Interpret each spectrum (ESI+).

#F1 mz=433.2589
- + [below 5%]: 215.174	105.068	195.067	161.136	109.089	149.092
- ++ [5-20%]: 133.101 [C10H13+]	251.201 [C16H27O2+]	137.094	135.117 [C10H15+]	431.278	148.046	95.086 [C7H11+]	81.073	147.079 [C10H11O+]	109.102	159.116 [C12H15+]	191.106 [C12H15O2+]	145.099	147.120
- +++ [above 20% of base peak]: 147.043 [C9H7O2+]	165.054 [C9H9O3+]
ID: Likely formula C25H36O6 ([M+H]+, ion C25H37O6+). Estimated probability 0.84. tR 405 s.

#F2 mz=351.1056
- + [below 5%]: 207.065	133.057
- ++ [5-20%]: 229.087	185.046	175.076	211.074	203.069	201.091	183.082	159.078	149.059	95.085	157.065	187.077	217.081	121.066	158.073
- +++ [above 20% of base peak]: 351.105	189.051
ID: Precursor loses C6H10O5 to 189.051. By mass alone: 121.066 C8H9O+, 95.085 C7H11+. No confident formula. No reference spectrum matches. tR 188 s.

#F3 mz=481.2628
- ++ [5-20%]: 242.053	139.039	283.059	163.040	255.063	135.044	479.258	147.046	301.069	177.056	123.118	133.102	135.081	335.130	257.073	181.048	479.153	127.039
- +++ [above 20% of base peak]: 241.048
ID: By mass alone: 135.081 C9H11O+, 133.102 C10H13+. No confident formula. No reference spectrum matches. tR 279 s.

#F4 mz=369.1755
- + [below 5%]: 353.159
- ++ [5-20%]: 133.046	115.039 [C5H7O3+]	109.028 [C6H5O2+]	69.035	195.132	99.045	237.136
- +++ [above 20% of base peak]: 145.049 [C6H9O4+]	85.029 [C4H5O2+]	127.039 [C6H7O3+]	97.028 [C5H5O2+]	163.061 [C6H11O5+]
ID: Likely formula C15H28O10 ([M+H]+, ion C15H29O10+). Estimated probability 0.89. tR 138 s.

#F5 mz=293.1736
- + [below 5%]: 149.094	136.087
- ++ [5-20%]: 166.096	137.095 [C9H13O+]	109.100 [C8H13+]	95.088	121.097
- +++ [above 20% of base peak]: 165.090 [C10H13O2+]
ID: Likely formula C17H24O4 ([M+H]+, ion C17H25O4+). Estimated probability 0.81. tR 379 s.
Possible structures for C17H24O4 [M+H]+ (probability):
CC(=O)OCCC1(C)CCc2c(C)c(O)c(C)c(C)c2O1 (0.21)
Cc1c(C)c2c(c(C)c1O)CCC(C)(CCCC(=O)O)O2 (in silico) (0.06)
not listed (0.73)

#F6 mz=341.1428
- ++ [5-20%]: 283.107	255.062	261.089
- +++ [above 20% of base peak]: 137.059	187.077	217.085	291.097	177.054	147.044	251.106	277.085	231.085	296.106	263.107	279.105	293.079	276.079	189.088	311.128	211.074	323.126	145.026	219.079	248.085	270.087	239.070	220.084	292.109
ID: No confident formula. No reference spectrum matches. tR 210 s.

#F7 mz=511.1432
- ++ [5-20%]: 350.087	347.095	352.108	147.045 [C9H7O2+]	383.069
- +++ [above 20% of base peak]: 349.090	511.144 [C21H28NaO13+ (precursor)]	149.058 [C9H9O2+]	351.104 [C15H20NaO8+]
ID: Ion formula probably C21H28NaO13+. Estimated probability 0.66. tR 168 s.

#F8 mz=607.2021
- ++ [5-20%]: 159.029 [C6H7O5+]	145.048 [C6H9O4+]	323.129 [C20H19O4+]	205.084 [C12H13O3+]	189.090 [C12H13O2+]	217.084 [C13H13O3+]	311.130	291.101 [C19H15O3+]	176.079	178.096	270.086	309.165 [C24H21+]	337.106 [C20H17O5+]	151.076 [C9H11O2+]	342.143	271.098 [C16H15O4+]	345.174	109.028 [C6H5O2+]	105.016
- +++ [above 20% of base peak]: 177.090 [C11H13O2+]	137.059 [C8H9O2+]	175.075 [C11H11O2+]	163.075 [C10H11O2+]	221.116 [C13H17O3+]	187.075 [C12H11O2+]	341.137 [C20H21O5+]	127.039 [C6H7O3+]	195.100 [C11H15O3+]
ID: Ion formula probably C29H35O14+. Estimated probability 0.88. tR 254 s.

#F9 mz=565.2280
- ++ [5-20%]: 178.057	339.107 [C16H19O8+]	145.028 [C9H5O2+]	321.096 [C16H17O7+]
- +++ [above 20% of base peak]: 177.054 [C10H9O3+]
ID: Likely formula C28H36O12 ([M+H]+, ion C28H37O12+). Estimated probability 0.81. tR 271 s.
Possible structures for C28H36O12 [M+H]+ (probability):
COc1cc(C=CC(=O)OCC2OC(OCCC=CCC3C(=O)CCC3CC(=O)O)C(O)C(O)C2O)ccc1O (0.48)
not listed (0.52)

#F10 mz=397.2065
- + [below 5%]: 91.039 [C3H7O3+]	98.033	321.122
- ++ [5-20%]: 163.062	133.048 [C5H9O4+]	109.029 [C6H5O2+]	146.053	69.034 [C4H5O+]	73.030	107.085 [C8H11+]	123.044 [C7H7O2+]	395.168	87.046
- +++ [above 20% of base peak]: 145.049 [C6H9O4+]	127.039 [C6H7O3+]	85.029 [C4H5O2+]	97.029 [C5H5O2+]	115.039 [C5H7O3+]
ID: [M+H]+ of C17H32O10; a weak lead is hexyl 6-O-pentopyranosylhexopyranoside, CCCCCCOC1OC(COC2OCC(O)C(O)C2O)C(O)C(O)C1O or something close to it. Class: Fatty Acyls. Estimated probability 0.50. tR 235 s.
Possible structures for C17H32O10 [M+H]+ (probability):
hexyl 6-O-pentopyranosylhexopyranoside, CCCCCCOC1OC(COC2OCC(O)C(O)C2O)C(O)C(O)C1O (0.40)
1-Hexanol arabinosylglucoside, CCCCCCOC1OC(COC2OC(CO)C(O)C2O)C(O)C(O)C1O (0.08)
not listed (0.52)

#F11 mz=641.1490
- + [below 5%]: 323.157	389.193	377.147	391.214
- ++ [5-20%]: 177.053 [C10H9O3+]	387.167	639.390	335.144 [C25H19O+]	388.169	639.264
- +++ [above 20% of base peak]: 303.051 [C15H11O7+]	304.052
ID: Likely formula C31H28O15 ([M+H]+, ion C31H29O15+). Class: Flavonoids. Estimated probability 0.79. tR 286 s.
Possible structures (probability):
COc1ccc(C=CC(=O)OCC2OC(Oc3cc4oc(-c5ccc(O)c(O)c5)cc(=O)c4c(O)c3O)C(O)C(O)C2O)cc1O as [M+H]+ (in silico) (0.12)
Delphinidin 3-feruloylglucoside, COc1cc(C=CC(=O)OCC2OC(Oc3cc4c(O)cc(O)cc4[o+]c3-c3cc(O)c(O)c(O)c3)C(O)C(O)C2O)ccc1O as [M]+ (0.05)
COc1ccc(C=CC(=O)OCC2OC(Oc3cc(O)c4c(=O)c(O)c(-c5ccc(O)c(O)c5)oc4c3)C(O)C(O)C2O)cc1O as [M+H]+ (in silico) (0.03)
not listed (0.80)

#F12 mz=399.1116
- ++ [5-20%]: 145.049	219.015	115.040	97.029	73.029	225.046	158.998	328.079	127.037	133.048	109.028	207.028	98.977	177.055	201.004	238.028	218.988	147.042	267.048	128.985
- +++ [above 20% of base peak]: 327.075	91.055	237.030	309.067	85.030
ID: By mass alone: 115.040 C5H7O3+, 97.029 C5H5O2+, 91.055 C7H7+, 73.029 C3H5O2+. Often a marker: 91.055 (benzyl or tropylium); isomers are possible. No confident formula. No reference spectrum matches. tR 186 s.

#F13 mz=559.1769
- + [below 5%]: 269.131	556.250	512.280	223.072 [C13H12NaO2+]	557.260	131.045	377.092	381.082 [C17H17O10+]	327.118 [C17H20NaO5+]	357.134 [C20H21O6+]
- ++ [5-20%]: 397.128	399.144 [C22H23O7+]	181.048 [C9H9O4+]	541.170 [C26H30NaO11+ (loss of H2O)]	269.092 [C18H14NaO+]	151.038 [C8H7O3+]	355.164 [C23H24NaO2+]	308.220	139.039 [C7H7O3+]	297.074	295.060 [C17H11O5+]	137.057 [C6H10NaO2+]	251.060	163.035 [C7H8NaO3+]
- +++ [above 20% of base peak]: 559.179 [C26H32NaO12+ (precursor)]
ID: Ion formula probably C26H32NaO12+. Estimated probability 0.78. tR 222 s.

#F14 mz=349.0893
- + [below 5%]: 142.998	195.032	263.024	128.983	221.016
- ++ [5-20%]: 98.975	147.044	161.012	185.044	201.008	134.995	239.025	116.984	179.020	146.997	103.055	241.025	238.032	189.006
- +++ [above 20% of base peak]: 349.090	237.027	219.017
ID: Composition C15H18NaO8+; not identified further. This ion alone may not settle the call. tR 201 s.

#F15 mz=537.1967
- ++ [5-20%]: 312.094	209.079 [C11H13O4+]	283.095 [C17H15O4+]	177.051	225.091 [C15H13O2+]	326.113 [C19H18O5+•]
- +++ [above 20% of base peak]: 357.135 [C20H21O6+]	311.091 [C18H15O5+]	137.059 [C8H9O2+]	253.085 [C16H13O3+]	345.132 [C19H21O6+]	285.114	273.112 [C16H17O4+]	375.143 [C20H23O7+]	325.106 [C19H17O5+]	161.060 [C10H9O2+]	270.089 [C16H14O4+•]	299.090 [C17H15O5+]	327.122 [C19H19O5+]	139.038 [C7H7O3+]	241.085 [C15H13O3+]	295.061 [C17H11O5+]	151.039 [C8H7O3+]	149.059 [C9H9O2+]	339.121 [C20H19O5+]	258.089 [C15H14O4+•]	254.090	346.140 [C19H22O6+•]
ID: Likely formula C26H32O12 ([M+H]+, ion C26H33O12+). Estimated probability 0.78. tR 215 s.
Possible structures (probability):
COc1cc(C2Oc3c(OC)cc(C(=O)CCO)cc3C2CO)ccc1OC1OC(CO)C(O)C(O)C1O as [M+H]+ (in silico) (0.05)
COc1cc(C2Oc3c(OC)cc(C(O)C(O)COC4OC(CO)C(O)C(O)C4O)cc3C2CO)ccc1O as [M+H-H2O]+ (0.05)
COc1cc(C2Oc3c(OC)cc(C(=O)CCOC4OC(CO)C(O)C(O)C4O)cc3C2CO)ccc1O as [M+H]+ (in silico) (0.03)
not listed (0.87)

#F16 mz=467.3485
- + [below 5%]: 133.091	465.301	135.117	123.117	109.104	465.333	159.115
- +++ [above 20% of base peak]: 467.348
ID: Ion formula probably C26H52KO4+. This ion alone may not settle the call. tR 467 s.

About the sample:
Source given for the study: food metagenome
Mass spectrometer: maXis
Preparation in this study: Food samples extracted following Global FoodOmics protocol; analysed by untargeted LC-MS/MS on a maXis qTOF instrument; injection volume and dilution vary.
Sample metadata: material: lavendar; method: dilution 1x
Title: GFOP - subsets - Qemistree
Tags: food, global foodomics
